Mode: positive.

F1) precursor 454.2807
109.1014,0.59 [C8H13+];
111.0805,0.51 [C7H11O+];
137.0962,0.96 [C9H13O+];
163.1119,0.76 [C11H15O+];
189.1122,0.52 [C9H17O4+];
249.0890,0.96;
263.1046,1.00;
271.2059,0.50 [C19H27O+];
299.2011,0.95;
317.2114,0.52 [C20H29O3+]
-> Composition C24H40NO7+; not identified further. Retention 588 s.

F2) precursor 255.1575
91.0544,1.00 [C7H7+];
120.0809,0.09;
122.0965,0.07;
159.1170,0.13 [C12H15+];
177.1275,0.16 [C12H17O+];
195.1380,0.17 [C12H19O2+];
205.1225,0.08;
214.1204,0.19;
223.1332,0.10;
255.1570,1.00 [precursor]
-> Ion C12H24NaO4+, likely [M+Na]+ of C12H24O4; structure open. This ion alone may not settle the call. Retention 514 s.

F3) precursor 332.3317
91.0543,0.06 [C7H7+];
119.0856,1.00 [C9H11+];
203.0468,0.10;
212.2374,0.14 [C14H30N+];
214.2530,0.03;
259.1096,0.12;
315.1713,0.03;
332.3314,0.53 [precursor]
-> Likely dodecyl-[(4-ethylphenyl)methyl]-dimethylazanium, CCCCCCCCCCCC[N+](C)(C)Cc1ccc(CC)cc1 or a close isomer (C23H42N, [M]+). Likely class: Benzene and substituted derivatives. Retention 627 s.
Candidates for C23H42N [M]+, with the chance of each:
  dodecyl-[(4-ethylphenyl)methyl]-dimethylazanium, CCCCCCCCCCCC[N+](C)(C)Cc1ccc(CC)cc1 71%
  other 29%

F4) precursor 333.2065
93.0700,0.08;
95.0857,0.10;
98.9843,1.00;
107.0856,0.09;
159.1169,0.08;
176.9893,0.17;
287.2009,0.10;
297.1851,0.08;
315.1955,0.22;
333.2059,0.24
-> Composition C20H29O4+; not identified further. Some main peaks are unassigned, so the spectrum may be mixed. Retention 561 s.

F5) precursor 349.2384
95.0857,0.44 [C7H11+];
105.0699,0.37 [C8H9+];
107.0856,0.43 [C8H11+];
119.0857,0.54 [C9H11+];
123.0805,0.70 [C8H11O+];
133.1013,0.38 [C10H13+];
151.0755,0.47 [C9H11O2+];
161.1327,1.00 [C12H17+];
177.0912,0.49 [C11H13O2+];
331.1907,0.55
-> Ion C21H33O4+, likely [M+H]+ of C21H32O4; structure open. Retention 553 s.

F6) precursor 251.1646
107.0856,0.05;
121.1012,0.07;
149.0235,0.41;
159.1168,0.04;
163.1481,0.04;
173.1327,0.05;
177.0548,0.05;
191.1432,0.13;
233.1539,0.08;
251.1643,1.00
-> Ion C15H23O3+, likely [M+H]+ of C15H22O3; structure open. Retention 604 s.

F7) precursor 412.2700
107.0857,0.46 [C8H11+];
121.1012,0.49 [C9H13+];
137.0962,0.58 [C9H13O+];
145.1013,0.69 [C11H13+];
147.1169,0.56 [C11H15+];
163.1119,0.89 [C11H15O+];
181.1224,0.66 [C11H17O2+];
216.9821,1.00;
299.2010,0.64 [C20H27O2+];
317.2114,0.69 [C20H29O3+]
-> Ion C22H38NO6+, likely [M+NH4]+ of C22H34O6; structure open. Retention 569 s.

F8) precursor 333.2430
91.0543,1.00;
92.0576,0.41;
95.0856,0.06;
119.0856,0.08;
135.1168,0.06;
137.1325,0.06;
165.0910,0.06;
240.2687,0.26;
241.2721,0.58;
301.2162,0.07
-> Tentative composition C21H33O3+. This scan alone may not settle the call. Retention 632 s.

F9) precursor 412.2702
111.0442,0.30 [C6H7O2+];
115.0755,0.16 [C6H11O2+];
143.0704,0.12 [C7H11O3+];
145.1013,0.22 [C11H13+];
147.1169,0.27 [C11H15+];
163.1119,0.23 [C11H15O+];
181.1224,0.13 [C11H17O2+];
235.0735,1.00;
271.2058,0.20 [C19H27O+];
299.2007,0.22 [C20H27O2+]
-> Ion C22H38NO6+, likely [M+NH4]+ of C22H34O6; structure open. Retention 576 s.

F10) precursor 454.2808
119.0857,0.18 [C9H11+];
137.0962,0.65 [C9H13O+];
145.1013,0.56 [C11H13+];
147.1170,0.39 [C11H15+];
163.1119,0.59 [C11H15O+];
181.1225,0.54 [C11H17O2+];
271.2060,0.27 [C19H27O+];
281.1903,0.26;
299.2009,1.00;
317.2115,0.31 [C20H29O3+]
-> Ion C24H40NO7+, likely [M+NH4]+ of C24H36O7; structure open. Retention 602 s.

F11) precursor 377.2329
107.0856,0.41 [C8H11+];
109.1013,0.60 [C8H13+];
135.1169,0.82 [C10H15+];
147.1169,0.51 [C11H15+];
163.1119,0.47 [C11H15O+];
165.1275,0.81 [C11H17O+];
197.1326,0.51 [C15H17+];
211.1119,1.00;
223.1120,0.48;
335.2220,0.36 [C20H31O4+]
-> Ion C22H33O5+, likely [M+H]+ of C22H32O5; structure open. Retention 582 s.

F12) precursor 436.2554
83.0858,0.30 [C6H11+];
111.0806,0.60 [C7H11O+];
125.0962,0.28 [C8H13O+];
143.0705,0.51 [C7H11O3+];
157.0863,0.27 [C8H13O3+];
189.1124,0.42 [C9H17O4+];
231.1228,0.42 [C11H19O5+];
245.1386,0.49 [C12H21O5+];
259.1543,0.52 [C13H23O5+];
401.2181,1.00 [C20H33O8+]
-> Tentative composition C20H38NO9+. Retention 552 s.

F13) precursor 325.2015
79.0545,0.39 [C6H7+];
107.0493,0.35 [C7H7O+];
153.0548,0.73 [C8H9O3+];
167.0705,0.87 [C9H11O3+];
223.1328,0.40 [C13H19O3+];
237.1122,0.40 [C13H17O4+];
247.2060,0.44 [C17H27O+];
269.1385,0.70 [C14H21O5+];
275.2006,1.00;
307.2268,0.39
-> Composition C18H29O5+; not identified further. Retention 592 s.

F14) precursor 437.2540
107.0856,0.15 [C8H11+];
109.1013,0.73 [C8H13+];
135.1169,0.55 [C10H15+];
137.0962,0.28 [C9H13O+];
145.1013,0.18 [C11H13+];
147.1169,0.18 [C11H15+];
163.1119,0.33 [C11H15O+];
165.1276,1.00 [C11H17O+];
171.1019,0.34 [C9H15O3+];
317.2115,0.16 [C20H29O3+]
-> Ion C24H37O7+, likely [M+H]+ of C24H36O7; structure open. Retention 593 s.

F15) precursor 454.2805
83.0858,0.18 [C6H11+];
111.0806,0.35 [C7H11O+];
143.0704,0.26 [C7H11O3+];
157.0862,0.16 [C8H13O3+];
189.1124,0.17 [C9H17O4+];
249.0890,0.59;
263.1047,1.00;
299.2012,0.20;
313.2740,0.22 [C19H37O3+];
317.2112,0.18 [C20H29O3+]
-> Ion C24H40NO7+, likely [M+NH4]+ of C24H36O7; structure open. Retention 613 s.

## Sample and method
Source given for the study: environmental samples
Mass spectrometer: Q Exactive
Preparation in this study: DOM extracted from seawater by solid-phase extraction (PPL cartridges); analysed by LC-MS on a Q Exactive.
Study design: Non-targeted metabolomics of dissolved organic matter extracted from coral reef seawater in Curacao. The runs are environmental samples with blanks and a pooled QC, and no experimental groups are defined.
Method: Q Exactive LC-MS
Setting: coral reef
Material: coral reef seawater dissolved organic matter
Extract: solid-phase extraction (PPL)
Project: DOM - Curacao Coral Reef
